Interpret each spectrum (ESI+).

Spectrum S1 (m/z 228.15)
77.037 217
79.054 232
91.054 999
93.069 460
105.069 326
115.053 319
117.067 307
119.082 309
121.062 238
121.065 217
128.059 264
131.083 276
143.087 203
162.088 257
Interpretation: Fragments with one fitting formula: 79.054 C6H7+. tR 13.4 min.

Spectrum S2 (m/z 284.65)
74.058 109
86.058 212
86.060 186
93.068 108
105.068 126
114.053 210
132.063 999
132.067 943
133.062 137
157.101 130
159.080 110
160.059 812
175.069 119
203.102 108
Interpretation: Unassigned. tR 13.4 min.

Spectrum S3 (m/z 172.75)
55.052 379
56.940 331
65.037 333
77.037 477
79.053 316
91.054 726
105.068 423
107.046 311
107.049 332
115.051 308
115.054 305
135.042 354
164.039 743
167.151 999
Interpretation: Unassigned. tR 13.4 min.

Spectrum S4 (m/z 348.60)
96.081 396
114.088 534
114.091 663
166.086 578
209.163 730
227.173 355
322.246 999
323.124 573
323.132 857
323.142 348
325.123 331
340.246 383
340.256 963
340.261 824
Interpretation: Fragments with one fitting formula: 114.091 C6H12NO+, 96.081 C6H10N+. tR 13.4 min.

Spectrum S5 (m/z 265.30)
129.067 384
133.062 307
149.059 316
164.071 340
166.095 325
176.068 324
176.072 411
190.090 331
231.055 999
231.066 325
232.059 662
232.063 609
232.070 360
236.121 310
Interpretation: No confident match or formula. tR 13.4 min.

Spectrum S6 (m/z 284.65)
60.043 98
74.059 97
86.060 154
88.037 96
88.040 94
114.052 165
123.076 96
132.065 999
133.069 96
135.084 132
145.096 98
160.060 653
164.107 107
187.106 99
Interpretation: No annotation. tR 13.4 min.

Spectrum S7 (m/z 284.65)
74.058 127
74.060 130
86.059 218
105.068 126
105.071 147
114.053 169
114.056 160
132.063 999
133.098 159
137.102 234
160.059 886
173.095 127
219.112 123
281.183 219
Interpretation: Fragments with one fitting formula: 74.060 C3H8NO+. tR 13.4 min.

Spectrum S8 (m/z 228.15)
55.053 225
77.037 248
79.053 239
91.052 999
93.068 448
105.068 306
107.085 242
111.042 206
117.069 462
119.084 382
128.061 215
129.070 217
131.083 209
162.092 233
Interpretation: Fragments with one fitting formula: 129.070 C10H9+. tR 13.4 min.

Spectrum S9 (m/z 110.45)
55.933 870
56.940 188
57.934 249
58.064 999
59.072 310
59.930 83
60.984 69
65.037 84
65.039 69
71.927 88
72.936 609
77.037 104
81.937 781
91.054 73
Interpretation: No confident match or formula. tR 13.4 min.

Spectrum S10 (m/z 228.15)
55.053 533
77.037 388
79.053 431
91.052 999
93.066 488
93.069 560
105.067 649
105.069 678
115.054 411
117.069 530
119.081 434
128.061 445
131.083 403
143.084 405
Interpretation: Fragments with one fitting formula: 115.054 C9H7+, 105.069 C8H9+. tR 13.4 min.

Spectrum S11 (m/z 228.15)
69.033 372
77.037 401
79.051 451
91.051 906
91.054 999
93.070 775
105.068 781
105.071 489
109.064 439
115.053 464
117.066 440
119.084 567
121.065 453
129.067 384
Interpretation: Fragments with one fitting formula: 93.070 C7H9+, 91.054 C7H7+. Often a marker: 91.054 (benzyl or tropylium); isomers are possible. tR 13.4 min.

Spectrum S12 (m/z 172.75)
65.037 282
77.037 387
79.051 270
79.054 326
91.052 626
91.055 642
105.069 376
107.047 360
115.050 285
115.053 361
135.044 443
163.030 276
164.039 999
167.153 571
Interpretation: No confident match or formula. tR 13.4 min.

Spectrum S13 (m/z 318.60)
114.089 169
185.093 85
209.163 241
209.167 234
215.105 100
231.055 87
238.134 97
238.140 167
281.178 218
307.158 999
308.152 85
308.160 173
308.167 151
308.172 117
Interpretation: Unassigned. tR 13.4 min.

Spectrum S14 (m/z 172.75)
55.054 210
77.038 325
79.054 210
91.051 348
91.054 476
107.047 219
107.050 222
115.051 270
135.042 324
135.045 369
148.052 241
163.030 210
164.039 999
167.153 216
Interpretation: Unassigned. tR 13.4 min.

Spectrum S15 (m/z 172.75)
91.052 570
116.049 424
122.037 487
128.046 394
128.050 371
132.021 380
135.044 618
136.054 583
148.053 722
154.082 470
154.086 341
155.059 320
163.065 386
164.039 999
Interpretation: No annotation. tR 13.4 min.

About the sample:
Source given for the study: Water
Study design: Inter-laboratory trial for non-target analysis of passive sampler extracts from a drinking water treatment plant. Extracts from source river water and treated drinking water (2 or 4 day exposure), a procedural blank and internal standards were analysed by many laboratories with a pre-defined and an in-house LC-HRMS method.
Material: drinking water passive sampler extract
Method: in-house method, reversed-phase LC-HRMS
